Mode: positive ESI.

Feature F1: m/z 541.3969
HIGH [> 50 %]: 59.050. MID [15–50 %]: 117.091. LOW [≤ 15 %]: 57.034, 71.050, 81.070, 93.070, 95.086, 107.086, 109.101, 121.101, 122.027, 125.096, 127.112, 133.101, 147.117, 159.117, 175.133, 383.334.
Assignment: Likely PPG (9), CC(O)COC(C)COC(C)COC(C)COC(C)COC(C)COC(C)COC(C)COC(C)CO (C27H56O10, [M+H]+). Likely class: Organooxygen compounds. RT 3.3 min.
Assigned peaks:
57.034: C3H5O+
59.050: C3H7O+
71.050: C4H7O+
81.070: C6H9+
93.070: C7H9+
95.086: C7H11+
107.086: C8H11+
109.101: C8H13+
117.091: C6H13O2+
121.101: C9H13+
125.096: C8H13O+
127.112: C8H15O+
133.101: C10H13+
147.117: C11H15+
159.117: C12H15+
175.133: C9H19O3+
Chance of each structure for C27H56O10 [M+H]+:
PPG (9), CC(O)COC(C)COC(C)COC(C)COC(C)COC(C)COC(C)COC(C)COC(C)CO (85%)
other (15%)

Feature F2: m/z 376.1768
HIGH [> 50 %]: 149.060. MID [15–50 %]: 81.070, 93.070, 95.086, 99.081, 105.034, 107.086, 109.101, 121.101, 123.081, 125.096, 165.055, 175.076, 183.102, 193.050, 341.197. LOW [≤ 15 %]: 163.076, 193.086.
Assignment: Ion formula probably C20H26NO6+. A better scan would help confirm this. RT 3.3 min.
Assigned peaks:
81.070: C6H9+
93.070: C7H9+
95.086: C7H11+
99.081: C6H11O+
105.034: C7H5O+
107.086: C8H11+
109.101: C8H13+
121.101: C9H13+
123.081: C8H11O+
125.096: C8H13O+
149.060: C9H9O2+
163.076: C10H11O2+
165.055: C9H9O3+
175.076: C11H11O2+
183.102: C10H15O3+
193.050: C10H9O4+
193.086: C11H13O3+

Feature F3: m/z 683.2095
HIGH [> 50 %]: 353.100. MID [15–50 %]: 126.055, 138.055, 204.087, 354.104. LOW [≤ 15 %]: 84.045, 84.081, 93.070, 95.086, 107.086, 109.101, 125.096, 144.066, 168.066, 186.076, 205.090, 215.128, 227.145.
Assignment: Ion formula probably C36H36NaO12+. A better scan would help confirm this. RT 3.4 min.

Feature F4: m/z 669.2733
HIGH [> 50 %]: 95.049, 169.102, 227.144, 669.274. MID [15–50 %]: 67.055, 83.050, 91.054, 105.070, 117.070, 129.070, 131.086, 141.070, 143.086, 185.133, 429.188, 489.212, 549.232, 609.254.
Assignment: Ion C30H46NaO15+, likely [M+Na]+ of C30H46O15; structure open. This ion alone may not settle the call. RT 3.4 min.
Assigned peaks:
67.055: C5H7+
83.050: C5H7O+
91.054: C7H7+
95.049: C6H7O+
105.070: C8H9+
117.070: C9H9+
129.070: C10H9+
131.086: C10H11+
141.070: C11H9+
143.086: C11H11+
169.102: C13H13+
185.133: C14H17+
227.144: C16H19O+
429.188: C22H30NaO7+
489.212: C24H34NaO9+
609.254: C28H42NaO13+ (C2H4O2 lost)
669.274: C30H46NaO15+ (precursor)

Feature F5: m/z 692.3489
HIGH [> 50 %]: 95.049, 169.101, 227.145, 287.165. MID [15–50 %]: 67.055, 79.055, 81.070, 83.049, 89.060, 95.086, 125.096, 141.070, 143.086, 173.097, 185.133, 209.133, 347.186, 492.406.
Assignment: Small ions: 169.101 C13H13+, 143.086 C11H11+, 141.070 C11H9+, 95.086 C7H11+, 89.060 C4H9O2+, 81.070 C6H9+, 79.055 C6H7+, 67.055 C5H7+. RT 3.4 min.

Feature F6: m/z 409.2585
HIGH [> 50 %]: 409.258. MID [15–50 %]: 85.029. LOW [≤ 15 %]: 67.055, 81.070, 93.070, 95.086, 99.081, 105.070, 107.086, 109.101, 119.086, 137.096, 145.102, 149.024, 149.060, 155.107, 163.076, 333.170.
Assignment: Ion C21H38NaO6+, likely [M+Na]+ of C21H38O6; structure open. This ion alone may not settle the call. RT 3.4 min.
Assigned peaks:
67.055: C5H7+
81.070: C6H9+
85.029: C4H5O2+
93.070: C7H9+
95.086: C7H11+
99.081: C6H11O+
105.070: C8H9+
107.086: C8H11+
109.101: C8H13+
119.086: C9H11+
137.096: C9H13O+
145.102: C11H13+
149.024: C8H5O3+
149.060: C9H9O2+
155.107: C9H15O2+
163.076: C10H11O2+
409.258: C21H38NaO6+ (precursor)

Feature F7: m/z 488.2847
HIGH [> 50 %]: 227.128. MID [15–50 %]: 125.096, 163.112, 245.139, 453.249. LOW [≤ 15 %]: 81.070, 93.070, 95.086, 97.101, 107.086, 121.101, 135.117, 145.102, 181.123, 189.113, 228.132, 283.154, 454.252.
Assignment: Ion formula probably C24H42NO9+. This ion alone may not settle the call. RT 3.4 min.
Assigned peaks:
81.070: C6H9+
93.070: C7H9+
95.086: C7H11+
97.101: C7H13+
107.086: C8H11+
121.101: C9H13+
125.096: C8H13O+
135.117: C10H15+
145.102: C11H13+
163.112: C11H15O+
181.123: C11H17O2+
189.113: C9H17O4+
227.128: C12H19O4+
245.139: C12H21O5+
283.154: C15H23O5+
453.249: C24H37O8+ (H2O + NH3 lost)

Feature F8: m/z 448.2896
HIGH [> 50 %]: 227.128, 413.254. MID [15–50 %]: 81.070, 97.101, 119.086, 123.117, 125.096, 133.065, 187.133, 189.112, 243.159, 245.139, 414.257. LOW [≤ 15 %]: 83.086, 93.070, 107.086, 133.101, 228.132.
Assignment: Ion formula probably C22H42NO8+. RT 3.4 min.
Assigned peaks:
81.070: C6H9+
83.086: C6H11+
93.070: C7H9+
97.101: C7H13+
107.086: C8H11+
119.086: C9H11+
123.117: C9H15+
125.096: C8H13O+
133.065: C9H9O+
133.101: C10H13+
187.133: C10H19O3+
189.112: C9H17O4+
227.128: C12H19O4+
243.159: C13H23O4+
245.139: C12H21O5+
413.254: C22H37O7+ (H2O + NH3 lost)

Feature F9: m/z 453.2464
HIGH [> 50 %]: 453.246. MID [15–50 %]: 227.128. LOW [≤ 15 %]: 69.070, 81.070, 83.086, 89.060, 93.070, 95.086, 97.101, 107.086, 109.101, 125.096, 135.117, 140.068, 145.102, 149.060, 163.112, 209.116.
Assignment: The ion at 227.128 would be the monomer if this is a proton-bound dimer. Small ions: 145.102 C11H13+, 135.117 C10H15+, 109.101 C8H13+, 107.086 C8H11+, 97.101 C7H13+, 95.086 C7H11+, 93.070 C7H9+, 89.060 C4H9O2+, 83.086 C6H11+, 81.070 C6H9+, 69.070 C5H9+. RT 3.4 min.

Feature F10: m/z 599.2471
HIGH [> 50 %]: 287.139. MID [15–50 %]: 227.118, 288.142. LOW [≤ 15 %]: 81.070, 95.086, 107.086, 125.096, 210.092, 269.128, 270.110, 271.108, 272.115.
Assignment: Ion formula probably C33H35N4O7+. RT 3.4 min.
Assigned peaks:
95.086: C7H11+
210.092: C14H12NO+
227.118: C14H15N2O+
269.128: C16H17N2O2+
270.110: C11H16N3O5+
271.108: C15H15N2O3+
287.139: C16H19N2O3+

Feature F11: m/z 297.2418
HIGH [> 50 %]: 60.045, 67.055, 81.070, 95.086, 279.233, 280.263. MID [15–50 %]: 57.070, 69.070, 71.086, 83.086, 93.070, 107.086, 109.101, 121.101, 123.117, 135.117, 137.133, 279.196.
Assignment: Composition C18H33O3+; not identified further. RT 3.4 min.
Assigned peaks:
57.070: C4H9+
67.055: C5H7+
69.070: C5H9+
71.086: C5H11+
81.070: C6H9+
83.086: C6H11+
93.070: C7H9+
95.086: C7H11+
107.086: C8H11+
109.101: C8H13+
121.101: C9H13+
123.117: C9H15+
135.117: C10H15+
137.133: C10H17+
279.233: C18H31O2+ (H2O lost)

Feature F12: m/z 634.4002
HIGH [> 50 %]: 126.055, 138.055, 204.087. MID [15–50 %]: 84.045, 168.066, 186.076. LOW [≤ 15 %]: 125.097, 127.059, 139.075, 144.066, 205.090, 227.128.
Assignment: Ion formula probably C28H60NO14+. This ion alone may not settle the call. RT 3.4 min.
Assigned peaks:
84.045: C4H6NO+
126.055: C6H8NO2+
138.055: C7H8NO2+
144.066: C6H10NO3+
168.066: C8H10NO3+
186.076: C8H12NO4+
204.087: C8H14NO5+
227.128: C12H19O4+

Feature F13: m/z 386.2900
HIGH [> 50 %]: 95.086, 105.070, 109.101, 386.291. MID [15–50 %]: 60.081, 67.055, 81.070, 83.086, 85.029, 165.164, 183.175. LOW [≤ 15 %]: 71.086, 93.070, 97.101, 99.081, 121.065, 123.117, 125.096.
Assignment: A weak lead: CAR 14:1;O, C21H39NO5, [M+H]+. RT 3.4 min.
Assigned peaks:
60.081: C3H10N+
67.055: C5H7+
71.086: C5H11+
81.070: C6H9+
83.086: C6H11+
85.029: C4H5O2+
93.070: C7H9+
95.086: C7H11+
97.101: C7H13+
99.081: C6H11O+
105.070: C8H9+
109.101: C8H13+
121.065: C8H9O+
123.117: C9H15+
125.096: C8H13O+
165.164: C12H21+
183.175: C12H23O+
386.291: C21H40NO5+ (precursor)

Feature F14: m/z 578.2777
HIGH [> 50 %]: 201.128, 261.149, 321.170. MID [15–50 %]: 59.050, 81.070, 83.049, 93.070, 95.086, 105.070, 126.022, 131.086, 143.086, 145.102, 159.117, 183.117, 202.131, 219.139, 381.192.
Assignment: Ion formula probably C26H44NO13+. RT 3.4 min.
Assigned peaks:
59.050: C3H7O+
81.070: C6H9+
83.049: C5H7O+
93.070: C7H9+
95.086: C7H11+
105.070: C8H9+
131.086: C10H11+
143.086: C11H11+
145.102: C11H13+
159.117: C12H15+
183.117: C14H15+
201.128: C14H17O+
219.139: C14H19O2+
261.149: C16H21O3+
321.170: C18H25O5+
381.192: C20H29O7+

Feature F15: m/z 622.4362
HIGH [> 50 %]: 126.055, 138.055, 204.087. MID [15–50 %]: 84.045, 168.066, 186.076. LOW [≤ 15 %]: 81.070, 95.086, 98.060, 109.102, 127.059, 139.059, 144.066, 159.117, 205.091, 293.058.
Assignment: Ion formula probably C35H60NO8+. A better scan would help confirm this. RT 3.4 min.
Assigned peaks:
81.070: C6H9+
84.045: C4H6NO+
126.055: C6H8NO2+
138.055: C7H8NO2+
144.066: C6H10NO3+
168.066: C8H10NO3+
186.076: C8H12NO4+
204.087: C8H14NO5+

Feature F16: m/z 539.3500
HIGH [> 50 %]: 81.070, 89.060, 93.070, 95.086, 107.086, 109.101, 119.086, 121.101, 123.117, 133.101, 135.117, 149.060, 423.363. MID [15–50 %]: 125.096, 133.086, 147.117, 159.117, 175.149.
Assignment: Ion formula probably C30H52O6P+. RT 3.4 min.
Assigned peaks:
81.070: C6H9+
93.070: C7H9+
95.086: C7H11+
107.086: C8H11+
109.101: C8H13+
119.086: C9H11+
121.101: C9H13+
123.117: C9H15+
125.096: C8H13O+
133.101: C10H13+
135.117: C10H15+
147.117: C11H15+
149.060: C9H9O2+
159.117: C12H15+
175.149: C13H19+

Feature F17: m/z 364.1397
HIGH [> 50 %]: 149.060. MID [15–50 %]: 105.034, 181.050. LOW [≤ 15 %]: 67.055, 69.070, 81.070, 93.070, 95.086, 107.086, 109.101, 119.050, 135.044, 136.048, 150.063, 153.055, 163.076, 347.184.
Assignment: Ion C18H22NO7+, likely [M+NH4]+ of C18H18O7; structure open. RT 3.4 min.
Assigned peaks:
67.055: C5H7+
81.070: C6H9+
95.086: C7H11+
105.034: C7H5O+
109.101: C8H13+
119.050: C8H7O+
135.044: C8H7O2+
149.060: C9H9O2+
153.055: C8H9O3+
163.076: C10H11O2+
181.050: C9H9O4+

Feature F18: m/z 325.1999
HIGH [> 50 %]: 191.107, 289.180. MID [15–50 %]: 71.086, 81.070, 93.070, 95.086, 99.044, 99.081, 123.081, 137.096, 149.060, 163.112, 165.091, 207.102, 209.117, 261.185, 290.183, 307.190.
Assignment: A weak lead: FA 18:4;O3, C18H28O5, [M+H]+. RT 3.4 min.
Assigned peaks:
71.086: C5H11+
81.070: C6H9+
93.070: C7H9+
95.086: C7H11+
99.044: C5H7O2+
99.081: C6H11O+
123.081: C8H11O+
137.096: C9H13O+
149.060: C9H9O2+
163.112: C11H15O+
165.091: C10H13O2+
191.107: C12H15O2+
207.102: C12H15O3+
209.117: C12H17O3+
261.185: C17H25O2+ (CH2O2 + H2O lost)
289.180: C18H25O3+ (2 H2O lost)
307.190: C18H27O4+ (H2O lost)

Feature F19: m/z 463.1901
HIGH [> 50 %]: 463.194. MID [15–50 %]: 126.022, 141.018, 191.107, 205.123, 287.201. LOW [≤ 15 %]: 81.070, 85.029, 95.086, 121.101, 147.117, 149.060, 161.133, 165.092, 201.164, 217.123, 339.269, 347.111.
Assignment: Small ions: 161.133 C12H17+, 147.117 C11H15+, 121.101 C9H13+, 95.086 C7H11+, 85.029 C4H5O2+, 81.070 C6H9+. Tentative formulas, best first: C23H31N2O6S+ 0.10. RT 3.4 min.

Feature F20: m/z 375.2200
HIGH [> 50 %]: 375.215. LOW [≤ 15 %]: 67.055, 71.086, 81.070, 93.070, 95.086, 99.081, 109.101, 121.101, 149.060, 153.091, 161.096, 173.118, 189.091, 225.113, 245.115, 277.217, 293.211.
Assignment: Small ions: 121.101 C9H13+, 109.101 C8H13+, 95.086 C7H11+, 93.070 C7H9+, 81.070 C6H9+, 71.086 C5H11+, 67.055 C5H7+. RT 3.4 min.

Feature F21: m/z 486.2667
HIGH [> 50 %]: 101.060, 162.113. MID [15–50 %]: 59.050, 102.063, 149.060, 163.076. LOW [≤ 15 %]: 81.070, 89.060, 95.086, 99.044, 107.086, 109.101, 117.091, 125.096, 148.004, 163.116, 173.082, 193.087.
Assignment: Small ions: 109.101 C8H13+, 107.086 C8H11+, 95.086 C7H11+, 89.060 C4H9O2+, 81.070 C6H9+, 59.050 C3H7O+. Tentative formulas, best first: C28H40NO4S+ 0.18. RT 3.4 min.

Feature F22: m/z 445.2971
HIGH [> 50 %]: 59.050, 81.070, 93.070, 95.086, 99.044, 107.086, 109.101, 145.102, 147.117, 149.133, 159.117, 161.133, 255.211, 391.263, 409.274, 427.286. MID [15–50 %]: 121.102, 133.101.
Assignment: Losses from the precursor: H2O to 427.286. Tentative formulas, best first: C27H41O5+ 0.73. Assuming C27H41O5+: fragment formulas: 427.286 C27H39O4+, 409.274 C27H37O3+, 391.263 C27H35O2+, 255.211 C19H27+, 161.133 C12H17+, 159.117 C12H15+, 149.133 C11H17+, 147.117 C11H15+, 145.102 C11H13+, 133.101 C10H13+, 121.102 C9H13+, 109.101 C8H13+, 107.086 C8H11+, 99.044 C5H7O2+, 95.086 C7H11+, 93.070 C7H9+, 81.070 C6H9+, 59.050 C3H7O+. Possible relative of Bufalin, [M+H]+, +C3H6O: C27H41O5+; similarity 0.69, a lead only. RT 3.4 min.

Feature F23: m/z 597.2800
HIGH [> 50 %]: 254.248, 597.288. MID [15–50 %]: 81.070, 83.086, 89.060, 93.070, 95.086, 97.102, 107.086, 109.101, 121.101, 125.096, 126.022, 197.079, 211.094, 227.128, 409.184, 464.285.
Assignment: Small ions: 121.101 C9H13+, 109.101 C8H13+, 107.086 C8H11+, 97.102 C7H13+, 95.086 C7H11+, 93.070 C7H9+, 89.060 C4H9O2+, 83.086 C6H11+, 81.070 C6H9+. RT 3.4 min.

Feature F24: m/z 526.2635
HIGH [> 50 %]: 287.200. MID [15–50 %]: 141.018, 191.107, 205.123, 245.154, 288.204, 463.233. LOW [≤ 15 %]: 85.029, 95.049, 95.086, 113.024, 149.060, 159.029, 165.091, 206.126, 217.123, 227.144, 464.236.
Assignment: Ion C26H40NO10+, likely [M+NH4]+ of C26H36O10; structure open. Likely class: Prenol lipids. RT 3.4 min.
Assigned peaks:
85.029: C4H5O2+
95.049: C6H7O+
95.086: C7H11+
113.024: C5H5O3+
141.018: C6H5O4+
149.060: C9H9O2+
159.029: C6H7O5+
165.091: C10H13O2+
191.107: C12H15O2+
205.123: C13H17O2+
217.123: C14H17O2+
227.144: C16H19O+
245.154: C16H21O2+
287.200: C19H27O2+
463.233: C25H35O8+ (CH5NO2 lost)

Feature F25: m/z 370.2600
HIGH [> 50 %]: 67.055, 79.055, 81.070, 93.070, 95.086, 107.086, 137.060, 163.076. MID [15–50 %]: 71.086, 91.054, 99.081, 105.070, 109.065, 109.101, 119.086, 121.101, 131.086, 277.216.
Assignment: Ion formula probably C20H36NO5+. A better scan would help confirm this. RT 3.4 min.
Assigned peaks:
67.055: C5H7+
71.086: C5H11+
79.055: C6H7+
81.070: C6H9+
91.054: C7H7+
93.070: C7H9+
95.086: C7H11+
99.081: C6H11O+
105.070: C8H9+
107.086: C8H11+
109.065: C7H9O+
109.101: C8H13+
119.086: C9H11+
121.101: C9H13+
131.086: C10H11+
137.060: C8H9O2+
163.076: C10H11O2+
277.216: C18H29O2+ (C2H7NO3 lost)

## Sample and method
Species: Homo sapiens
Acquired on: Q Exactive
This injection: time: day 1; extract: ethanol-water (9:1); material: feces; method: C18 reverse phase, positive ESI, Q Exactive
